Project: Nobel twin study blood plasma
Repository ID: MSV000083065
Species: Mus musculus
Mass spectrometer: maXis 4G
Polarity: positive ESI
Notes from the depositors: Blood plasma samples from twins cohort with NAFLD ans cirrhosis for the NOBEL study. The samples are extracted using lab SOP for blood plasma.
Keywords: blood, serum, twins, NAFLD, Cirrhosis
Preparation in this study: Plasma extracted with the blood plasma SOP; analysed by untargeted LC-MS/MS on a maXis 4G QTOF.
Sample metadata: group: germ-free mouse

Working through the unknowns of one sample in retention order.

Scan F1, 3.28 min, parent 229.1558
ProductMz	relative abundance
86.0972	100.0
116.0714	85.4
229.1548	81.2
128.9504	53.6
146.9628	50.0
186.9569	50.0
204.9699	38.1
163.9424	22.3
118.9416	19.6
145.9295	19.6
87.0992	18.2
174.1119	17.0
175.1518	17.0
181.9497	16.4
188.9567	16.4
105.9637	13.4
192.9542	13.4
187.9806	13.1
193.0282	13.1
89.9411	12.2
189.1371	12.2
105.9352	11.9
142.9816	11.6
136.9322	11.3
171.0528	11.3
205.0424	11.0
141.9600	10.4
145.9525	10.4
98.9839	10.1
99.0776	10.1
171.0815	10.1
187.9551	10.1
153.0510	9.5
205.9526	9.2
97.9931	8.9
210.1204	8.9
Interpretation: Composition C11H21N2O3+; not identified further. A better scan would help confirm this. Some main peaks are unassigned, so the spectrum may be mixed.

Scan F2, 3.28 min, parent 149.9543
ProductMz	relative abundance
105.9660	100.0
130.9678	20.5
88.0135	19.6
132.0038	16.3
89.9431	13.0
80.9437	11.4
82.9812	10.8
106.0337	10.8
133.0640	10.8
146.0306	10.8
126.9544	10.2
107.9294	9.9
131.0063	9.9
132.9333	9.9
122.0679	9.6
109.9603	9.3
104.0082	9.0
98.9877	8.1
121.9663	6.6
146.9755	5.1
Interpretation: Likely inorganic or metal-containing ion.

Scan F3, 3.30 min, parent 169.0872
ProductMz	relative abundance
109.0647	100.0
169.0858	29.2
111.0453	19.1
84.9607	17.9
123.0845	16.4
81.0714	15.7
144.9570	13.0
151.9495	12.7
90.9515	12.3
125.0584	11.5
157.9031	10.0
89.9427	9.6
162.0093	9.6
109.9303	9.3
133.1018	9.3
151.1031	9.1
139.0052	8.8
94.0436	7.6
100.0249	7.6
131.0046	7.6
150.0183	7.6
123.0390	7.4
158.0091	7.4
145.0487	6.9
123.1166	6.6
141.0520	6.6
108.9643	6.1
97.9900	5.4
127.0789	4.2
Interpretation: No formula scored well. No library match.

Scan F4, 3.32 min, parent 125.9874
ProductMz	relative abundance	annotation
84.9615	100.0	CH3Cl2+ (C2H3N lost)
102.9713	9.9
80.9467	7.0
115.0182	6.2
79.0194	6.1
87.0119	5.8
84.0815	5.7
109.0651	5.7
88.0245	5.5
90.9499	5.3
102.9097	4.8
84.0159	4.5
82.9528	4.1
125.9848	4.1
Interpretation: Best ion formula, uncertain: C3H6Cl2N+. A better scan would help confirm this.

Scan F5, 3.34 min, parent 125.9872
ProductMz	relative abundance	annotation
84.9602	100.0	CH3Cl2+ (C2H3N lost)
117.0396	17.6
102.9705	14.3
115.9412	13.9
94.0195	11.1
124.0354	10.0
104.0308	9.2
116.0014	8.6
93.0190	7.8
122.9862	7.8
102.0349	7.4
97.0642	7.2
107.0511	7.2
120.9991	7.2
95.0486	6.4
120.9820	6.1
123.0206	5.9
88.0242	5.1
109.0308	4.9
Interpretation: Best ion formula, uncertain: C3H6Cl2N+. A better scan would help confirm this.

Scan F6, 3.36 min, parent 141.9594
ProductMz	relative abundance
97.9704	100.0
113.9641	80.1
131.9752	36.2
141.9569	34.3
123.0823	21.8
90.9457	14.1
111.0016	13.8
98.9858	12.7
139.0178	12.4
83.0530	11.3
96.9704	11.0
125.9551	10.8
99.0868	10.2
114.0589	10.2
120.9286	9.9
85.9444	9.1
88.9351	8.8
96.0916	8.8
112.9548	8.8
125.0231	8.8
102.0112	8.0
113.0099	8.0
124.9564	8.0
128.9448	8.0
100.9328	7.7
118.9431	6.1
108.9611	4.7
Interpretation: Likely inorganic or metal-containing ion.

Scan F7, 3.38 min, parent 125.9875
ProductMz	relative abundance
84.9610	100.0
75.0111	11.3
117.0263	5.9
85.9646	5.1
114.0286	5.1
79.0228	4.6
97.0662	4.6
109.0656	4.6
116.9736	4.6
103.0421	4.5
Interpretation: Likely inorganic or metal-containing ion.

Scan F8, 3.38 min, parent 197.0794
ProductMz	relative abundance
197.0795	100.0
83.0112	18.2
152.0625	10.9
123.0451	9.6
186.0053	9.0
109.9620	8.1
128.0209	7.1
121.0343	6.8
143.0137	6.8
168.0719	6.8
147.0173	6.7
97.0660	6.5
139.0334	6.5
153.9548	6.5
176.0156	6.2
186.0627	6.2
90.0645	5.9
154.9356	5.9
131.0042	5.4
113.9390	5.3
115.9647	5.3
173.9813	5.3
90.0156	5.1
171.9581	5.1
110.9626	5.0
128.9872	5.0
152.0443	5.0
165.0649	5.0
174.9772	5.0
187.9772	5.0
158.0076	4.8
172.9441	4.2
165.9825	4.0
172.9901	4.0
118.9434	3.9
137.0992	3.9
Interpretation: No formula scored well. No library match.

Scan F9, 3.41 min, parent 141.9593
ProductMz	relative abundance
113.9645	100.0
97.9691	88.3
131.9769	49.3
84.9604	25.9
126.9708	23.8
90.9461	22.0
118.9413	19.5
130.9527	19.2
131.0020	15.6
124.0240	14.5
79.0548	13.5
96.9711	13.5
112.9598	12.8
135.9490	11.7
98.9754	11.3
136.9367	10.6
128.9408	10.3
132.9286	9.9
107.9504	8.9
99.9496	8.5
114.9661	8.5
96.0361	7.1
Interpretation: Likely inorganic or metal-containing ion.

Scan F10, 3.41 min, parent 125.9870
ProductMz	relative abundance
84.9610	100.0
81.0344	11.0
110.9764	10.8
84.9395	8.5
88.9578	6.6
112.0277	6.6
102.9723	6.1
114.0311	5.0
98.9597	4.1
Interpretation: Likely inorganic or metal-containing ion.

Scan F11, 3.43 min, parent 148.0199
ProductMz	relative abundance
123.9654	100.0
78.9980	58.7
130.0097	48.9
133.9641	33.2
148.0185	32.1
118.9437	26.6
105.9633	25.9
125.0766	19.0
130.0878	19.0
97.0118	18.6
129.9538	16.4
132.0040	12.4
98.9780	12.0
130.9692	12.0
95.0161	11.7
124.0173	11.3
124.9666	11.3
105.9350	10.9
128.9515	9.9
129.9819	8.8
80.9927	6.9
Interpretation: Mass differences fit H2O to 130.0097. No formula scored well. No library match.

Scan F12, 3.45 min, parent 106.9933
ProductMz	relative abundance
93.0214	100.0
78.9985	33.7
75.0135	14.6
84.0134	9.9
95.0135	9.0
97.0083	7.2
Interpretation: Mass differences fit CO to 78.9985. No formula scored well. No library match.

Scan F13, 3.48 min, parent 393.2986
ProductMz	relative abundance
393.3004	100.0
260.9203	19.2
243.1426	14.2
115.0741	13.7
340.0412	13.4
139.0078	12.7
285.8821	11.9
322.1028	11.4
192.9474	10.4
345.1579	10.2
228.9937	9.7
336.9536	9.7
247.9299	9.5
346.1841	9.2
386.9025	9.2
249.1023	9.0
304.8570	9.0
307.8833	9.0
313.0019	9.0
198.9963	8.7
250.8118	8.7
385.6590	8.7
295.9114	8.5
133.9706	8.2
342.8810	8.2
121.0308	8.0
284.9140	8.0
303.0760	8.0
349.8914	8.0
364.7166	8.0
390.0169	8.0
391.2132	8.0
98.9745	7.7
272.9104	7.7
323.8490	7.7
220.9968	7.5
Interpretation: Best ion formula, uncertain: C22H42NaO4+. Another ion of the same compound would help confirm this.

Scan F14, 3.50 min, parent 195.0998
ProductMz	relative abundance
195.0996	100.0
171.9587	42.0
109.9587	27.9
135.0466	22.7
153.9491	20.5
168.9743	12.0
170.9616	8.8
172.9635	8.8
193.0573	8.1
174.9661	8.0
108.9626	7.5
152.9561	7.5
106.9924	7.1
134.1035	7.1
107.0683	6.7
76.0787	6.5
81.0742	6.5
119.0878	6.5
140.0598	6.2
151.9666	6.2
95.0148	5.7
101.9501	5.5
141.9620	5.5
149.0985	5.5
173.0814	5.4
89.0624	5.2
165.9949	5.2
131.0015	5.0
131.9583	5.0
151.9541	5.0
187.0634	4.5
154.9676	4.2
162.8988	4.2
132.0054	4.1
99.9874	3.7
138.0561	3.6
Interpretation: No formula scored well. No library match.

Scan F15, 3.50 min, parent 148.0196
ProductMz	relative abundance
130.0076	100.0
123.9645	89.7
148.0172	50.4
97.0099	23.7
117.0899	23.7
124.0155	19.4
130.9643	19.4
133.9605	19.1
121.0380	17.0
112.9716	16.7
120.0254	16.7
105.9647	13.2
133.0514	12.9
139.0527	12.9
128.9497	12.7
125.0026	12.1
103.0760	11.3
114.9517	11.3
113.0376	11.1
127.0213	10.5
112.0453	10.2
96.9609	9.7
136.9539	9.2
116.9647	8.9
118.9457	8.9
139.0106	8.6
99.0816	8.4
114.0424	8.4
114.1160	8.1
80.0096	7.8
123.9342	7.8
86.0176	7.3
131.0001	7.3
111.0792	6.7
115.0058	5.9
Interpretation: Mass differences fit CO to 120.0254. No formula scored well. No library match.

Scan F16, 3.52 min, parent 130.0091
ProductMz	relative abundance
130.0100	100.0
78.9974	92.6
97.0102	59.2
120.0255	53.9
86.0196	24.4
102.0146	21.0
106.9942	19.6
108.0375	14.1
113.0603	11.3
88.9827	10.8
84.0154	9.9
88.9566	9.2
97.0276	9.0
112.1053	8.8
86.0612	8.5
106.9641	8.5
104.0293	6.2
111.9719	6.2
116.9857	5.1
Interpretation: Mass differences fit CO to 102.0146, CO2 to 86.0196. No formula scored well. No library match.
